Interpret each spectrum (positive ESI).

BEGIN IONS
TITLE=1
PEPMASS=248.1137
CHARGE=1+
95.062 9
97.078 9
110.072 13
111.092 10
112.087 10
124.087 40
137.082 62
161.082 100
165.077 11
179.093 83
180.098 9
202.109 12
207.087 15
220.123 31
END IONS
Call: Losses from the precursor: CH2O2 to 202.109. Candidate ion formulas, none certain: C11H14N5O2+ 0.76. The first would be C11H13N5O2 as [M+H]+. Assuming C11H14N5O2+: fragment formulas: 207.087 C9H11N4O2+, 202.109 C10H12N5+, 179.093 C8H11N4O+, 165.077 C7H9N4O+, 161.082 C8H9N4+, 137.082 C6H9N4+, 124.087 C6H10N3+, 112.087 C5H10N3+, 111.092 C6H11N2+, 110.072 C5H8N3+. tR 7.5 min.

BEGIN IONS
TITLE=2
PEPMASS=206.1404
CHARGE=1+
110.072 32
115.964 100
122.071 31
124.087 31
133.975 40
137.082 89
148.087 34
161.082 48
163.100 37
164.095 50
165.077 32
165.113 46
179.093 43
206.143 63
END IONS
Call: Losses from the precursor: C2H7N to 161.082. Fragments with one fitting formula: 148.087 C8H10N3+, 122.071 C6H8N3+, 110.072 C5H8N3+. Commonly read as 110.072 (histidine immonium), though other structures fit. tR 7.3 min.

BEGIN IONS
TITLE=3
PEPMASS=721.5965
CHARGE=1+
75.045 3 C3H7O2+
81.071 1
95.087 2
97.103 1
109.103 1
123.118 1 C9H15+
131.072 1
437.324 10 C24H46NaO5+
438.327 3
721.595 100 C42H82NaO7+ (precursor)
END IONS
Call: Ion C42H82NaO7+, likely [M+Na]+ of C42H82O7; structure open. Class: Glycerolipids. Confidence 0.92. tR 7.4 min.
Possible structures for C42H82O7 [M+Na]+ (probability): CCCCCCCCCCCCCCCCCC(=O)OCC(COCC(O)CO)OC(=O)CCCCCCCCCCCCCCCCC (10%) | CC(C)CCCCCCCCCCCCCCC(=O)OCC(O)COCC(O)COC(=O)CCCCCCCCCCCCCCC(C)C (6%) | CCCCCCCCCCCCCCCCCC(=O)OCC(O)COCC(O)COC(=O)CCCCCCCCCCCCCCCCC (4%) | CCCCCCCCCCCCCCCCCC(=O)OCC(COC(=O)CCCCCCCCCCCCCCCCC)OCC(O)CO (in silico) (3%) | something else (77%)

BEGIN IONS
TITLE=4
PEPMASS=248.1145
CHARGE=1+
95.061 10 C5H7N2+ loss of C6H7N3O2
110.072 12 C5H8N3+ loss of C6H6N2O2
124.087 25 C6H10N3+ loss of C5H4N2O2
136.089 8
137.082 58 C6H9N4+ loss of C5H5NO2
161.082 100 C8H9N4+ loss of C3H5NO2
162.088 8
163.100 9
165.077 10 C7H9N4O+ loss of C4H5NO
179.093 84 C8H11N4O+ loss of C3H3NO
180.098 9
202.112 8
207.091 13
220.119 27 C10H14N5O+ loss of CO
END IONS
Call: Best ion formula, uncertain: C11H14N5O2+. Confidence 0.61. tR 7.4 min.

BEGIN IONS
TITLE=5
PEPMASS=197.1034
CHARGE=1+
83.062 17
85.077 28 C4H9N2+ loss of C4H4N2O2
110.072 100 C5H8N3+ loss of C3H5NO2
111.092 30 C6H11N2+ loss of C2H2N2O2
112.087 54 C5H10N3+ loss of C3H3NO2
113.084 23
137.082 34 C6H9N4+ loss of C2H4O2
138.104 31
151.098 86 C7H11N4+ loss of CH2O2
153.113 19 C7H13N4+ loss of CO2
155.093 35 C6H11N4O+ loss of C2H2O
179.093 57 C8H11N4O+ loss of H2O
179.132 19
197.104 23 C8H13N4O2+ (precursor)
END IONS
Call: Ion C8H13N4O2+, likely [M+H]+ of C8H12N4O2; structure open. Confidence 0.85. tR 7.3 min.
Possible structures for C8H12N4O2 [M+H]+ (probability): 2-acetamido-3-(1H-imidazol-5-yl)propanamide, CC(=O)NC(Cc1cnc[nH]1)C(N)=O (9%) | N-acetyl-2-amino-3-(1H-imidazol-5-yl)propanamide, CC(=O)NC(=O)C(N)Cc1cnc[nH]1 (6%) | CC(=N)NC(Cc1cnc[nH]1)C(=O)O (in silico) (3%) | something else (82%)

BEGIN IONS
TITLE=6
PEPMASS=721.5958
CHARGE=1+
75.045 3 C3H7O2+
81.070 1 C6H9+
83.087 1
95.087 2
97.102 1 C7H13+
109.102 2 C8H13+
111.118 1
123.118 1
131.070 1 C6H11O3+
415.348 1
437.324 9 C24H46NaO5+
438.327 2
721.595 100 C42H82NaO7+ (precursor)
END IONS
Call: Ion C42H82NaO7+, likely [M+Na]+ of C42H82O7; structure open. Class: Glycerolipids. Confidence 0.92. tR 7.5 min.
Possible structures for C42H82O7 [M+Na]+ (probability): CCCCCCCCCCCCCCCCCC(=O)OCC(COCC(O)CO)OC(=O)CCCCCCCCCCCCCCCCC (10%) | CC(C)CCCCCCCCCCCCCCC(=O)OCC(O)COCC(O)COC(=O)CCCCCCCCCCCCCCC(C)C (6%) | CCCCCCCCCCCCCCCCCC(=O)OCC(O)COCC(O)COC(=O)CCCCCCCCCCCCCCCCC (4%) | CCCCCCCCCCCCCCCCCC(=O)OCC(COC(=O)CCCCCCCCCCCCCCCCC)OCC(O)CO (in silico) (3%) | something else (77%)

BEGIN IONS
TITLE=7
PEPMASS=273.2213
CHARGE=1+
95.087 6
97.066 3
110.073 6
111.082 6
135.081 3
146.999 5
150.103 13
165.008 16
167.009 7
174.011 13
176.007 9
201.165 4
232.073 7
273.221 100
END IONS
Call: Best ion formula, uncertain: C19H29O+. A better scan would help confirm this. tR 7.3 min.

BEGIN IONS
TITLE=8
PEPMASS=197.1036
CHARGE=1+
83.061 22 C4H7N2+ loss of C4H6N2O2
85.077 27 C4H9N2+ loss of C4H4N2O2
97.076 19 C5H9N2+ loss of C3H4N2O2
100.076 15 C5H10NO+ loss of C3H3N3O
110.072 100 C5H8N3+ loss of C3H5NO2
111.093 26
112.087 59 C5H10N3+ loss of C3H3NO2
113.083 17 C4H9N4+ loss of C4H4O2
137.082 28 C6H9N4+ loss of C2H4O2
138.104 30
151.098 81 C7H11N4+ loss of CH2O2
155.095 30
179.093 47 C8H11N4O+ loss of H2O
197.107 22
END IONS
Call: Ion C8H13N4O2+, likely [M+H]+ of C8H12N4O2; structure open. Confidence 0.84. tR 7.5 min.
Possible structures for C8H12N4O2 [M+H]+ (probability): 2-acetamido-3-(1H-imidazol-5-yl)propanamide, CC(=O)NC(Cc1cnc[nH]1)C(N)=O (9%) | N-acetyl-2-amino-3-(1H-imidazol-5-yl)propanamide, CC(=O)NC(=O)C(N)Cc1cnc[nH]1 (6%) | CC(=N)NC(Cc1cnc[nH]1)C(=O)O (in silico) (3%) | something else (82%)

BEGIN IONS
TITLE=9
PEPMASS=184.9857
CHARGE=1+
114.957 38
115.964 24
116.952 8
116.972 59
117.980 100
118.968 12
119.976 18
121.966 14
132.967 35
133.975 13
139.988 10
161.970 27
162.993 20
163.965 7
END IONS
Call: Reads as inorganic or metal-containing ion. Confidence 0.80. tR 7.4 min.

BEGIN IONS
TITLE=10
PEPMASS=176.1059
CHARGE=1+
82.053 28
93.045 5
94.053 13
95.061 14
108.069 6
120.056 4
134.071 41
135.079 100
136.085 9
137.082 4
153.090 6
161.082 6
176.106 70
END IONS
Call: Best ion formula, uncertain: C11H14NO+. A better scan would help confirm this. tR 7.5 min.

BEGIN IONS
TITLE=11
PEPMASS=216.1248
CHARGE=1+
80.949 18
110.072 25 C5H8N3+ loss of C6H6N2
122.071 19 C6H8N3+ loss of C5H6N2
134.071 71 C7H8N3+ loss of C4H6N2
135.068 32
148.087 24 C8H10N3+ loss of C3H4N2
149.082 30 C7H9N4+ loss of C4H5N
173.082 21 C9H9N4+ loss of C2H5N
174.092 31
175.098 100 C9H11N4+ loss of C2H3N
176.095 49
176.107 31
177.103 24
216.125 88 C11H14N5+ (precursor)
END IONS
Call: Ion formula C11H14N5+; adduct and structure open. A better scan would help confirm this. Confidence 0.97. tR 7.4 min.

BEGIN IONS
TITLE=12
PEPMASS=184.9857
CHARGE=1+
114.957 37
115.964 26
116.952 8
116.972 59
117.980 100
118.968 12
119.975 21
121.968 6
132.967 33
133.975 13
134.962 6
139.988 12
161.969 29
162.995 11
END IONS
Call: Reads as inorganic or metal-containing ion. Confidence 0.80. tR 7.3 min.

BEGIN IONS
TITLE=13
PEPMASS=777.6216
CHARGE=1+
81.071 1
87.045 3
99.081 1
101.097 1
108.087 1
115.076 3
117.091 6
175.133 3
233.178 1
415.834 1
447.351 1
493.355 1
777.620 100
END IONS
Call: Fragments with one fitting formula: 117.091 C6H13O2+, 115.076 C6H11O2+, 101.097 C6H13O+. tR 7.5 min.

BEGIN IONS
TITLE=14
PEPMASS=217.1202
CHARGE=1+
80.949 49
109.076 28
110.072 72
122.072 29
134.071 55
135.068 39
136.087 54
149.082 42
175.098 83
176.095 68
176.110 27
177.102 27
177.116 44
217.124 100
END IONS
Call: Fragments with one fitting formula: 149.082 C7H9N4+, 136.087 C7H10N3+, 134.071 C7H8N3+, 122.072 C6H8N3+, 109.076 C6H9N2+. tR 7.5 min.

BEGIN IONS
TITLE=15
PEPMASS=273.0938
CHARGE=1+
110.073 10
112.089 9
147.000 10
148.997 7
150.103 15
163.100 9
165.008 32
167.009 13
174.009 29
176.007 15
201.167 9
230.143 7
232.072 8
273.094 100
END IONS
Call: Not annotated. tR 7.4 min.

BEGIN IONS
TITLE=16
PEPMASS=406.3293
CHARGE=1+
85.077 8
85.103 5
89.061 4
111.118 4
112.088 5
173.082 4
360.323 65 C22H43NNaO+ loss of CH2O2
361.333 25
406.329 100 C23H45NNaO3+ (precursor)
END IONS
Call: Ion C23H45NNaO3+, likely [M+Na]+ of C23H45NO3; structure open. A better scan would help confirm this. Confidence 0.71. tR 7.3 min.
Possible structures for C23H45NO3 [M+Na]+ (probability): Serinolamide A, CCCCCCCCCCCCCC=CCCC(=O)N(C)C(CO)COC (11%) | 11-(dodecanoylamino)undecanoic acid, CCCCCCCCCCCC(=O)NCCCCCCCCCCC(=O)O (3%) | something else (86%)

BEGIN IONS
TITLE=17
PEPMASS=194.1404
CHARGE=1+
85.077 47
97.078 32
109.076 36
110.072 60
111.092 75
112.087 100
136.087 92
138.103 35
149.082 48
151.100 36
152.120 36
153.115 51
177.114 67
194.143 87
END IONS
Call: Losses from the precursor: NH3 to 177.114, C2H7N to 149.082. Candidate ion formulas, none certain: C9H16N5+ 0.78. The first would be C9H15N5 as [M+H]+. Assuming C9H16N5+: assigned ions: 149.082 C7H9N4+, 138.103 C7H12N3+, 136.087 C7H10N3+, 112.087 C5H10N3+, 111.092 C6H11N2+, 110.072 C5H8N3+, 109.076 C6H9N2+, 85.077 C4H9N2+. tR 7.4 min.

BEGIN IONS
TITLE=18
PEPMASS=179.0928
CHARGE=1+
95.061 24 C5H7N2+ loss of C3H4N2O
96.056 9 C4H6N3+ loss of C4H5NO
97.076 11 C5H9N2+ loss of C3H2N2O
110.072 18 C5H8N3+ loss of C3H3NO
112.087 14 C5H10N3+ loss of C3HNO
116.972 26
122.072 9 C6H8N3+ loss of C2H3NO
136.087 18 C7H10N3+ loss of HNCO
137.082 100 C6H9N4+ loss of C2H2O
138.102 20
139.061 17 C5H7N4O+ loss of C3H4
139.098 12
139.988 11
179.093 22 C8H11N4O+ (precursor)
END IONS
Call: Ion C8H11N4O+, likely [M+H]+ of C8H10N4O; structure open. Confidence 0.83. tR 7.3 min.

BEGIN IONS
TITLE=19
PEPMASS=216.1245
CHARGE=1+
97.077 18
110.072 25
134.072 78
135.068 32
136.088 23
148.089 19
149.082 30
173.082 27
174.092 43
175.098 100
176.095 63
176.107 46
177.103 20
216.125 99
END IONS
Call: Ion formula C11H14N5+; adduct and structure open. A better scan would help confirm this. tR 7.3 min.

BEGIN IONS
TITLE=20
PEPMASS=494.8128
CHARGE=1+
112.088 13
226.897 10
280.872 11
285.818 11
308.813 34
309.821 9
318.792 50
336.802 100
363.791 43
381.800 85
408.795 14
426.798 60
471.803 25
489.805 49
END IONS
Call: Reads as inorganic or metal-containing ion. Confidence 0.80. tR 7.4 min.

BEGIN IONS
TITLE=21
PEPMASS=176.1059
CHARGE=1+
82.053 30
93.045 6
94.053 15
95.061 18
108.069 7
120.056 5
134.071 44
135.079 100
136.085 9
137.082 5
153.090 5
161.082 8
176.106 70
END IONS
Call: Best ion formula, uncertain: C11H14NO+. A better scan would help confirm this. tR 7.4 min.

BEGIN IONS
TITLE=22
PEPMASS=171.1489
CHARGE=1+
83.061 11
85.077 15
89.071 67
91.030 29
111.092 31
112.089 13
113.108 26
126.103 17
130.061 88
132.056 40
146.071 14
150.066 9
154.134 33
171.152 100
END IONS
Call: Fragments with one fitting formula: 126.103 C6H12N3+, 113.108 C6H13N2+, 111.092 C6H11N2+, 89.071 C3H9N2O+, 85.077 C4H9N2+, 83.061 C4H7N2+. tR 7.4 min.

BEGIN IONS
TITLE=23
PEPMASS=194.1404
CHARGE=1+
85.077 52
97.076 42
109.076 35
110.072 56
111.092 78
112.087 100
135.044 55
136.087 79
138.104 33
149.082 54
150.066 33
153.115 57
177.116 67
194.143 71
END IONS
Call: Losses from the precursor: C2H7N to 149.082. Candidate ion formulas, none certain: C9H16N5+ 0.73. The first would be C9H15N5 as [M+H]+. Assuming C9H16N5+: fragments: 149.082 C7H9N4+, 136.087 C7H10N3+, 112.087 C5H10N3+, 111.092 C6H11N2+, 110.072 C5H8N3+, 109.076 C6H9N2+, 97.076 C5H9N2+, 85.077 C4H9N2+. tR 7.5 min.

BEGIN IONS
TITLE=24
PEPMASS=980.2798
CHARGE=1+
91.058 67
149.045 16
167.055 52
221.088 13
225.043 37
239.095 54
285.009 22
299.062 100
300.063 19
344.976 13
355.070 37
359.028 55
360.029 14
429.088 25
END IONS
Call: Reads as siloxane background ion. Confidence 0.95. tR 7.4 min.

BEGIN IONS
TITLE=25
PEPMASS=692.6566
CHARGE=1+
81.071 6 C6H9+
83.087 5
95.087 6
117.092 13
262.254 26 C18H32N+
263.241 18
280.263 100 C18H34NO+
281.267 23
290.287 6
308.295 40 C20H38NO+
309.303 12
454.429 9
674.649 5
675.615 9
END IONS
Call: Tentatively the lipid Cer 44:2;O3 (C44H85NO4, [M+H]+). Confidence 0.50. tR 7.4 min.

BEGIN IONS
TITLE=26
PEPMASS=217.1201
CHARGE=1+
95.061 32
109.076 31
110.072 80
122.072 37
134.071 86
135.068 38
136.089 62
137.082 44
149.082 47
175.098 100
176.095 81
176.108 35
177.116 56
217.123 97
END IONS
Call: Fragments with one fitting formula: 137.082 C6H9N4+, 134.071 C7H8N3+, 110.072 C5H8N3+, 109.076 C6H9N2+, 95.061 C5H7N2+. Commonly read as 110.072 (histidine immonium), though other structures fit. tR 7.4 min.

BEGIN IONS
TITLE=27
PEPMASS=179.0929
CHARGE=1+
95.061 23 C5H7N2+ loss of C3H4N2O
97.077 11 C5H9N2+ loss of C3H2N2O
110.072 17 C5H8N3+ loss of C3H3NO
111.092 8 C6H11N2+ loss of C2N2O
112.087 14 C5H10N3+ loss of C3HNO
116.972 20
122.072 9 C6H8N3+ loss of C2H3NO
136.087 21 C7H10N3+ loss of HNCO
137.082 100 C6H9N4+ loss of C2H2O
138.102 22
139.061 16 C5H7N4O+ loss of C3H4
139.098 12
162.103 8
179.093 21 C8H11N4O+ (precursor)
END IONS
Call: Ion C8H11N4O+, likely [M+H]+ of C8H10N4O; structure open. Confidence 0.83. tR 7.5 min.

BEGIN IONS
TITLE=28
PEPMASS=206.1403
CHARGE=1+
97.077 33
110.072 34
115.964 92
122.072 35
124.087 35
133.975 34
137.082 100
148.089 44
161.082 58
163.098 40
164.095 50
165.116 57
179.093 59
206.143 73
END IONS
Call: Losses from the precursor: C2H7N to 161.082. Fragments with one fitting formula: 124.087 C6H10N3+, 122.072 C6H8N3+, 97.077 C5H9N2+. tR 7.4 min.

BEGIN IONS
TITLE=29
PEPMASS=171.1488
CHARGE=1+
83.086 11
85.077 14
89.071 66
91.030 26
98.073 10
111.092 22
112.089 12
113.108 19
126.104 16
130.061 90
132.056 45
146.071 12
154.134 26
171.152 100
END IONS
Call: Fragments with one fitting formula: 113.108 C6H13N2+, 111.092 C6H11N2+, 89.071 C3H9N2O+, 83.086 C6H11+. tR 7.3 min.

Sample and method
Listed for the study as a whole: Homo sapiens, environmental samples
MS platform: Orbitrap (Q-Exactive)
Study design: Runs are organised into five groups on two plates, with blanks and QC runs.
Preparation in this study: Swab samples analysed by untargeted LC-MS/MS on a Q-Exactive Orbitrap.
Sample: material: swab
Repository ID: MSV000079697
